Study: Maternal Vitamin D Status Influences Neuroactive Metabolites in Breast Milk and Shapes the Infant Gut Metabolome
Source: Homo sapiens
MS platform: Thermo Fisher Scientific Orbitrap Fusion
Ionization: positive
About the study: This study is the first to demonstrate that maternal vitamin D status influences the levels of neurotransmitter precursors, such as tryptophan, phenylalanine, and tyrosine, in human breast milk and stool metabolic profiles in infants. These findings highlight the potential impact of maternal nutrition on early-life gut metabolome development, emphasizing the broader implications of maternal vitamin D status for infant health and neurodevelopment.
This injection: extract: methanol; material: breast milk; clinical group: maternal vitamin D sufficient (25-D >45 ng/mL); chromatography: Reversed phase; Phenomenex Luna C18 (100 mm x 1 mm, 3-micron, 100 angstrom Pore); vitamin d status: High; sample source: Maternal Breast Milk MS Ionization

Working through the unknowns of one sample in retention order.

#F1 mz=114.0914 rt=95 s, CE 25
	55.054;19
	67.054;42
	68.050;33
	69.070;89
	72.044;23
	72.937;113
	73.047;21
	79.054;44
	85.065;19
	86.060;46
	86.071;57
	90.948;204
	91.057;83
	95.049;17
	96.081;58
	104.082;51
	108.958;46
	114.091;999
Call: Ion C6H12NO+, likely [M+H]+ of C6H11NO; structure open. The spectrum may be mixed.

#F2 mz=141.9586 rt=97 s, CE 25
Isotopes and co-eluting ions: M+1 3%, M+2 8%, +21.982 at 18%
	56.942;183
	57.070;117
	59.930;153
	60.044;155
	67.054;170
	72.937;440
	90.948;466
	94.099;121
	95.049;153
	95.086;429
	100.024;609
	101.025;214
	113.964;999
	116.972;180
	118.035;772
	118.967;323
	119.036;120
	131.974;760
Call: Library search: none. No confident formula. Precursor loses CO to 113.964.

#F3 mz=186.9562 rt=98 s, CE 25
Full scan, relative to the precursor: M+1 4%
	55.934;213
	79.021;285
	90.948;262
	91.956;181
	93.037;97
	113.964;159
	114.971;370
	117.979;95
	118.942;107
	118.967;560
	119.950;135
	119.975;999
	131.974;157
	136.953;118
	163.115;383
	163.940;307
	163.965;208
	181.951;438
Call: Likely inorganic or metal-containing ion.

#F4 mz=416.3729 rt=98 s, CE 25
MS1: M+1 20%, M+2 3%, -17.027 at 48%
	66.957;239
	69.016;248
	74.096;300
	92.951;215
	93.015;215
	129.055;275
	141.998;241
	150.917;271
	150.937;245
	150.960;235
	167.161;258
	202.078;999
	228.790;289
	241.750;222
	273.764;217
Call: Tentative composition C24H50NO4+. Some main peaks are unassigned, so the spectrum may be mixed.

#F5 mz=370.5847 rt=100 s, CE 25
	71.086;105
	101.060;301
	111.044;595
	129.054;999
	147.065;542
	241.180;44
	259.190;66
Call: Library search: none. No confident formula. Small ions: 129.054 C6H9O3+, 111.044 C6H7O2+, 101.060 C5H9O2+, 71.086 C5H11+. The spectrum may be mixed.

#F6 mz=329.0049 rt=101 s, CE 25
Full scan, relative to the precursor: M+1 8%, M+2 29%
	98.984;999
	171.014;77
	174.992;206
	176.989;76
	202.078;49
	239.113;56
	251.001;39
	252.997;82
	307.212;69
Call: Tentative composition C9H19Cl3O4P+. What was isolated is the M+2 isotope of that ion.

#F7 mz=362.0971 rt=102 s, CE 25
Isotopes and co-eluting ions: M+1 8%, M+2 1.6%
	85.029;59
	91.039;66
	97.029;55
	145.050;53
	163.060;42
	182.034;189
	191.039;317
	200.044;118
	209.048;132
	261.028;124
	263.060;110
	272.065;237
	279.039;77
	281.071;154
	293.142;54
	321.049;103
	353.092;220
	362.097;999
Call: Likely multiply charged ion. Another ion of the same compound would help confirm this.

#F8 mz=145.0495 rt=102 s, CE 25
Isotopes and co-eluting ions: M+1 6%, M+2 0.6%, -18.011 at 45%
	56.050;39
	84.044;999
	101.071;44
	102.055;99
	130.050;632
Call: Composition C6H9O4+; not identified further. A better scan would help confirm this. Some main peaks are unassigned, so the spectrum may be mixed.

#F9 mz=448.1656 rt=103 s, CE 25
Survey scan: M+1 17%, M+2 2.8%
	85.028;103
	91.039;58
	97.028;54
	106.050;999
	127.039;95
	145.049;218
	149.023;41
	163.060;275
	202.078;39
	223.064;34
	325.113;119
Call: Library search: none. Candidate ion formulas, none certain: C15H30NO14+, score 0.86. Top candidate: [M+NH4]+ of C15H26O14. If C15H30NO14+: fragments: 325.113 C12H21O10+, 163.060 C6H11O5+, 149.023 C8H5O3+, 145.049 C6H9O4+, 127.039 C6H7O3+, 97.028 C5H5O2+, 91.039 C3H7O3+, 85.028 C4H5O2+.

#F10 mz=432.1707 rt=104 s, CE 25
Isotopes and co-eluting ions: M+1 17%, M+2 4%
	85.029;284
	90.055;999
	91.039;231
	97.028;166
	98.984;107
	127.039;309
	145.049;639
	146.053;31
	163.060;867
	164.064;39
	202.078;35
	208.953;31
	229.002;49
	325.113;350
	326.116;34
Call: Tentative composition C15H30NO13+.
Annotated peaks: 85.029 C4H5O2+; 91.039 C3H7O3+; 97.028 C5H5O2+; 127.039 C6H7O3+; 145.049 C6H9O4+; 163.060 C6H11O5+; 325.113 C12H21O10+

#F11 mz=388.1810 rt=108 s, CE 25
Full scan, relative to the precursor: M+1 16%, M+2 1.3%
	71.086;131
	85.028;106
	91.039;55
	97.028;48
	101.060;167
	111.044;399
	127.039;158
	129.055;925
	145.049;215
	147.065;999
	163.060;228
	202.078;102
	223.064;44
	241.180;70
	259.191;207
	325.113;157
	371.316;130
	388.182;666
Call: Ion C14H30NO11+, likely [M+NH4]+ of C14H26O11; structure open. Class: Organooxygen compounds.
Annotated peaks: 71.086 C5H11+; 85.028 C4H5O2+; 91.039 C3H7O3+; 97.028 C5H5O2+; 101.060 C5H9O2+; 111.044 C6H7O2+; 127.039 C6H7O3+; 129.055 C6H9O3+; 145.049 C6H9O4+; 147.065 C6H11O4+; 163.060 C6H11O5+; 325.113 C12H21O10+; 388.182 precursor

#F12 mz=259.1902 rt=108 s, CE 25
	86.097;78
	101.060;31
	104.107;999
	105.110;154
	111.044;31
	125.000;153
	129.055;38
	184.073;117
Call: Composition C14H27O4+; not identified further. A better scan would help confirm this. Some main peaks are unassigned, so the spectrum may be mixed. The spectrum may be mixed.

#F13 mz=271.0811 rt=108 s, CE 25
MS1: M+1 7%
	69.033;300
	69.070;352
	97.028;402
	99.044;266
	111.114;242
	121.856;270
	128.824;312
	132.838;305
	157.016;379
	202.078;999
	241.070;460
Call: Tentative composition C12H15O7+. Another ion of the same compound would help confirm this. Some main peaks are unassigned, so the spectrum may be mixed.

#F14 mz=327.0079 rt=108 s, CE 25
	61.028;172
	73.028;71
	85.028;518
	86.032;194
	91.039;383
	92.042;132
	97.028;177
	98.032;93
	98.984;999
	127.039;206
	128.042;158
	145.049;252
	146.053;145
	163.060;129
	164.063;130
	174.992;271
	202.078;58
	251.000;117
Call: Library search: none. Candidate ion formulas, none certain: C7H13NaO11P+, score 0.09. Small ions: 97.028 C5H5O2+, 91.039 C3H7O3+, 85.028 C4H5O2+, 73.028 C3H5O2+, 61.028 C2H5O2+. The spectrum may be mixed.

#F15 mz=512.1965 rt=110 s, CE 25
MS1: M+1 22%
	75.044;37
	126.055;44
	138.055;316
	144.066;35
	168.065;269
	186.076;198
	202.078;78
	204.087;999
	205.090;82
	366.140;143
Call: Tentatively globo-H, CC(=O)NC1C(O)OC(CO)C(O)C1OC1OC(CO)C(O)C(O)C1OC1OC(C)C(O)C(O)C1O or a related isomer (C20H35NO15, [M+H-H2O]+). Class: Organooxygen compounds.
Chance of each structure for C20H35NO15 [M+H-H2O]+: globo-H, CC(=O)NC1C(O)OC(CO)C(O)C1OC1OC(CO)C(O)C(O)C1OC1OC(C)C(O)C(O)C1O, p=16%; Glycan Le-X Trisaccharide, CC(=O)NC1C(O)OC(CO)C(OC2OC(CO)C(O)C(O)C2O)C1OC1OC(C)C(O)C(O)C1O, p=8%; Glycan Le-A Trisaccharide, CC(=O)NC1C(O)OC(CO)C(OC2OC(C)C(O)C(O)C2O)C1OC1OC(CO)C(O)C(O)C1O, p=6%; other, p=70%
Annotated peaks: 126.055 C6H8NO2+; 138.055 C7H8NO2+; 168.065 C8H10NO3+; 186.076 C8H12NO4+; 204.087 C8H14NO5+; 366.140 C14H24NO10+

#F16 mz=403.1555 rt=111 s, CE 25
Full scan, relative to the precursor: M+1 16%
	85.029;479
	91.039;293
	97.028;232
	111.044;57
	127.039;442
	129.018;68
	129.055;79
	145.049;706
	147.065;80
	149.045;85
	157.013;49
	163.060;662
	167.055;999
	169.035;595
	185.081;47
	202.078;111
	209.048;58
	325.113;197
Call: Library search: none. No confident formula. Small ions: 147.065 C6H11O4+, 129.055 C6H9O3+, 127.039 C6H7O3+, 111.044 C6H7O2+, 97.028 C5H5O2+, 91.039 C3H7O3+, 85.029 C4H5O2+.

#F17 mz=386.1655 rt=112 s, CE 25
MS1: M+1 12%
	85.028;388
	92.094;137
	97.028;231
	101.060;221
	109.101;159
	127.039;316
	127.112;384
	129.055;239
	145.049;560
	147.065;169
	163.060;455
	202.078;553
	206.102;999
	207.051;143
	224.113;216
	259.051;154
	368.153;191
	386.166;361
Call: Ion C14H28NO11+, likely [M+H]+ of C14H27NO11; structure open. Class: Organooxygen compounds.
Annotated peaks: 85.028 C4H5O2+; 97.028 C5H5O2+; 101.060 C5H9O2+; 109.101 C8H13+; 127.039 C6H7O3+; 127.112 C8H15O+; 129.055 C6H9O3+; 145.049 C6H9O4+; 147.065 C6H11O4+; 163.060 C6H11O5+; 206.102 C8H16NO5+; 207.051 C7H11O7+; 224.113 C8H18NO6+; 386.166 precursor

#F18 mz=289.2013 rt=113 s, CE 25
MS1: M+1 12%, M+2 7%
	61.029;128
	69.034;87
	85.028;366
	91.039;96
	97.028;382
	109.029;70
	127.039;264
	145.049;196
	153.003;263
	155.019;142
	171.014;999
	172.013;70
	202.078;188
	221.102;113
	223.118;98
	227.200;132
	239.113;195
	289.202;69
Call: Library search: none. No confident formula. Small ions: 91.039 C3H7O3+, 85.028 C4H5O2+, 69.034 C4H5O+, 61.029 C2H5O2+.

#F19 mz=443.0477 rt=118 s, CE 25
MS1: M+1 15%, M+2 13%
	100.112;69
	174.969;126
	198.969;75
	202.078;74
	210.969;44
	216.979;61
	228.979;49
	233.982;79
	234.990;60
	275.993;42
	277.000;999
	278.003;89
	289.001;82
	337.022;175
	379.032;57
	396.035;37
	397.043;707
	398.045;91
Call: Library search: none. No confident formula. Precursor loses CH2O2 to 397.043. Small ions: 100.112 C6H14N+.

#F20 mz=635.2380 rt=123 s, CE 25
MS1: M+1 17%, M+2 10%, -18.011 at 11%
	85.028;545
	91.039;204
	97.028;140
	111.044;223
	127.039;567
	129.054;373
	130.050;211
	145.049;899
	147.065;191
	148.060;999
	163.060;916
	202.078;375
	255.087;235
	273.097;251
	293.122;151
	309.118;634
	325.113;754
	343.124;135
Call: Ion C24H43O19+, likely [M+H]+ of C24H42O19; structure open.
Annotated peaks: 85.028 C4H5O2+; 91.039 C3H7O3+; 97.028 C5H5O2+; 111.044 C6H7O2+; 127.039 C6H7O3+; 129.054 C6H9O3+; 145.049 C6H9O4+; 147.065 C6H11O4+; 163.060 C6H11O5+; 255.087 C12H15O6+; 273.097 C12H17O7+; 293.122 C12H21O8+; 309.118 C12H21O9+; 325.113 C12H21O10+; 343.124 C12H23O11+

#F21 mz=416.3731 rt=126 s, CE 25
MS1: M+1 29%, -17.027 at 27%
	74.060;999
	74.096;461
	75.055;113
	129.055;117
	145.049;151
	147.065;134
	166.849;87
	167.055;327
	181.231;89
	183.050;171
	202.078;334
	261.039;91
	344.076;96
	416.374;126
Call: Tentative composition C24H50NO4+.
Annotated peaks: 74.060 C3H8NO+; 74.096 C4H12N+; 129.055 C6H9O3+; 145.049 C6H9O4+; 147.065 C6H11O4+; 416.374 precursor

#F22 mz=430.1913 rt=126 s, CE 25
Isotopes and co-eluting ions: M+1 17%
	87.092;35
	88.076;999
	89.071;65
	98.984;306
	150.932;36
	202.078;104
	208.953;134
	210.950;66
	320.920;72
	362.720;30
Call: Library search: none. No confident formula. Small ions: 89.071 C3H9N2O+, 88.076 C4H10NO+.

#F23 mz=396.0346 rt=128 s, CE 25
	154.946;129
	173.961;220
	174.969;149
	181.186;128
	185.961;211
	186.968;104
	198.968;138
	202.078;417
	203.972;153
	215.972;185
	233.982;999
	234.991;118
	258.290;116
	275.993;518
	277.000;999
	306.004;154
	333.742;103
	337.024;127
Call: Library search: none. No confident formula. Precursor loses C6H10O5 to 233.982, C6H12O6 to 215.972.

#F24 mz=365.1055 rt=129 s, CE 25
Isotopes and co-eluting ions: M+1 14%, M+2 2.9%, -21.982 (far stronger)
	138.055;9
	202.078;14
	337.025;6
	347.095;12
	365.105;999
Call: Composition C12H22NaO11+; not identified further. A better scan would help confirm this.

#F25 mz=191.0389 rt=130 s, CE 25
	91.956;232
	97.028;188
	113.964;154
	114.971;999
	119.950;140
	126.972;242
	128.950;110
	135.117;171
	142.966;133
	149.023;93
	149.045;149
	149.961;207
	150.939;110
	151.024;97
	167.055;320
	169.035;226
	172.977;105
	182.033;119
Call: Likely inorganic or metal-containing ion.
